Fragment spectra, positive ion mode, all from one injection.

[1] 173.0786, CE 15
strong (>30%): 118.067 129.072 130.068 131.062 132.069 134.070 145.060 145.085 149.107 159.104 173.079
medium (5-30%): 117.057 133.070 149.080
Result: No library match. No confident formula. Precursor loses CO to 145.085. By mass alone: 145.060 C5H9N2O3+. Observed at 743 s.

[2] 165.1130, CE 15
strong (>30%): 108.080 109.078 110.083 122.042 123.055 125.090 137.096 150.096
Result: Best ion formula, uncertain: C8H13N4+. This scan alone may not settle the call. Some main peaks are unassigned, so the spectrum may be mixed. The spectrum may be mixed. Observed at 684 s.

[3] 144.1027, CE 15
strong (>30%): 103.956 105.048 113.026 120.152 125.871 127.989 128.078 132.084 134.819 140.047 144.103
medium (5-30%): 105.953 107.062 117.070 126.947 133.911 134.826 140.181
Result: Ion formula C7H14NO2+; adduct and structure open. This scan alone may not settle the call. Some main peaks are unassigned, so the spectrum may be mixed. Observed at 634 s.

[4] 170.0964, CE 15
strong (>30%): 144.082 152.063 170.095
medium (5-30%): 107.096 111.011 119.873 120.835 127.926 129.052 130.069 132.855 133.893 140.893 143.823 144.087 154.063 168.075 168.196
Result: Best ion formula, uncertain: C12H12N+. Observed at 610 s.

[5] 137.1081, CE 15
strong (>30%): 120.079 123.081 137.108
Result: C8H13N2+; most likely C8H12N2 as [M+H]+. No structure assigned. (p = 0.70) The spectrum may be mixed. Observed at 697 s.
Possible structures for C8H12N2 [M+H]+ (probability): NCc1cccc(CN)c1 (13%); 2-methylcyclohepta-1,4,6-triene-1,4-diamine, CC1=C(N)C=CC=C(N)C1 (6%); 4-(2-aminoethyl)aniline, NCCc1ccc(N)cc1 (4%); none of these (77%)
Peak formulas, by exact mass: 137.108 C8H13N2+ (precursor); 120.079 C8H10N+ loss of NH3

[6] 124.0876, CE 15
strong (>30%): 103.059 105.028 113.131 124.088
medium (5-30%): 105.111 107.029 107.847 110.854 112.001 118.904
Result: Best ion formula, uncertain: C6H10N3+. This scan alone may not settle the call. Some main peaks are unassigned, so the spectrum may be mixed. Observed at 694 s.

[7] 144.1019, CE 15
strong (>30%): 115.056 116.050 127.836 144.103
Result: Ion formula C7H14NO2+; adduct and structure open. Observed at 747 s.

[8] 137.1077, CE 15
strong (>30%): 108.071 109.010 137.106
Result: Ion formula C8H13N2+; adduct and structure open. This scan alone may not settle the call. Some main peaks are unassigned, so the spectrum may be mixed. The spectrum may be mixed. Observed at 737 s.

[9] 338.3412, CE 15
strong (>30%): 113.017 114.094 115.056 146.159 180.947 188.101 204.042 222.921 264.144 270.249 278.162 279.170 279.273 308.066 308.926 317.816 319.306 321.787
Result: Best ion formula, uncertain: C22H44NO+. This scan alone may not settle the call. Some main peaks are unassigned, so the spectrum may be mixed. Observed at 654 s.

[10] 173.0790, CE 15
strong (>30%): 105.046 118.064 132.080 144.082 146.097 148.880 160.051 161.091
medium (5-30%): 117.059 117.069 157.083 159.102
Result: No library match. No confident formula. Observed at 646 s.

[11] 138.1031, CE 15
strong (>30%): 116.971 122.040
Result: Ion formula C7H12N3+; adduct and structure open. This scan alone may not settle the call. The spectrum may be mixed. Observed at 720 s.

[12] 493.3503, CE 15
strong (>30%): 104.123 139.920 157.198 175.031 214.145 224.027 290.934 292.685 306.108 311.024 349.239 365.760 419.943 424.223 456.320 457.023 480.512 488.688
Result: Best ion formula, uncertain: C27H50NaO6+. This scan alone may not settle the call. Some main peaks are unassigned, so the spectrum may be mixed. Observed at 688 s.

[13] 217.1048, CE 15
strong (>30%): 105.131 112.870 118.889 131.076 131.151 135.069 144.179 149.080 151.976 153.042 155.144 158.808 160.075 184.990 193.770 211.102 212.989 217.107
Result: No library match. No confident formula. Observed at 603 s.

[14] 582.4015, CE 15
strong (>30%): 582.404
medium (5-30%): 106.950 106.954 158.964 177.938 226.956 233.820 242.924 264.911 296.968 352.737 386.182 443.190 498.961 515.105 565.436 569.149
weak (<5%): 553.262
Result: Best ion formula, uncertain: C32H56NO8+. This spectrum alone may not be enough to confirm it. The spectrum may be mixed. Observed at 664 s.

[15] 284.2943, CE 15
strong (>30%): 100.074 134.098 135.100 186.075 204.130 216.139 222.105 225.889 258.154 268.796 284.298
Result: Best ion formula, uncertain: C18H38NO+. Some main peaks are unassigned, so the spectrum may be mixed. Observed at 611 s.

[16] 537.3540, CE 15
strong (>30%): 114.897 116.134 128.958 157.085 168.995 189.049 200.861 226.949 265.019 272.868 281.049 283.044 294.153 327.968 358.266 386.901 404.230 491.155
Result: Best ion formula, uncertain: C29H54KO6+. This ion alone may not settle the call. Some main peaks are unassigned, so the spectrum may be mixed. Observed at 748 s.

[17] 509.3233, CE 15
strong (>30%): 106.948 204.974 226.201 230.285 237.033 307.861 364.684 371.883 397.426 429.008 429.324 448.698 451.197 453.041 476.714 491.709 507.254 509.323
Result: Best ion formula, uncertain: C27H50KO6+. This ion alone may not settle the call. Some main peaks are unassigned, so the spectrum may be mixed. Observed at 687 s.

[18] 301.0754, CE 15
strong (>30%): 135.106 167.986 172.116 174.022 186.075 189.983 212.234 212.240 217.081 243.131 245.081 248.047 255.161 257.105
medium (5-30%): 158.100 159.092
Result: Ion formula C18H15NaOP+; adduct and structure open. This ion alone may not settle the call. Some main peaks are unassigned, so the spectrum may be mixed. The spectrum may be mixed. Observed at 672 s.

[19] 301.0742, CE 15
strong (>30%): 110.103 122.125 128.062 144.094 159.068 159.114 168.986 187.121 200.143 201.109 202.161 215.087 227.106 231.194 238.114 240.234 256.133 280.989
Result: Ion formula C18H15NaOP+; adduct and structure open. This ion alone may not settle the call. Some main peaks are unassigned, so the spectrum may be mixed. The spectrum may be mixed. Observed at 608 s.

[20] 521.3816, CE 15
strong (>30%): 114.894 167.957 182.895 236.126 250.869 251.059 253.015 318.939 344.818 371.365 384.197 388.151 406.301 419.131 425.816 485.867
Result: Best ion formula, uncertain: C29H54NaO6+. This scan alone may not settle the call. Some main peaks are unassigned, so the spectrum may be mixed. Observed at 753 s.

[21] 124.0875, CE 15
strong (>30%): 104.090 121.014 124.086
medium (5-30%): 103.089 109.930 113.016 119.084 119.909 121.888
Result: Best ion formula, uncertain: C6H10N3+. This scan alone may not settle the call. Some main peaks are unassigned, so the spectrum may be mixed. Observed at 646 s.

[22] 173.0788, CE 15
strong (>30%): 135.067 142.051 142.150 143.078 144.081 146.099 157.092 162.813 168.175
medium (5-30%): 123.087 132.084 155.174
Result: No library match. No confident formula. Observed at 679 s.

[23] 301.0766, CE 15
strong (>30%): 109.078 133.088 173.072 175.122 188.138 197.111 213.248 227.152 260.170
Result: Best ion formula, uncertain: C18H15NaOP+. This ion alone may not settle the call. Some main peaks are unassigned, so the spectrum may be mixed. The spectrum may be mixed. Observed at 712 s.

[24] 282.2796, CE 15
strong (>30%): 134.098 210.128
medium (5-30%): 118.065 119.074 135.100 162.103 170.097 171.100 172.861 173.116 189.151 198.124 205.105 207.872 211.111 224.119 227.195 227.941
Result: Best ion formula, uncertain: C18H36NO+. The spectrum may be mixed. Observed at 585 s.

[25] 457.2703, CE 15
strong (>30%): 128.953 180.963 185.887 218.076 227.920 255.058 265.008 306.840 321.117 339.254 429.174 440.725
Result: Ion formula C26H42KO4+; adduct and structure open. This ion alone may not settle the call. Some main peaks are unassigned, so the spectrum may be mixed. Observed at 669 s.

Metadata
Acquired on: Waters SYNAPT G2-S
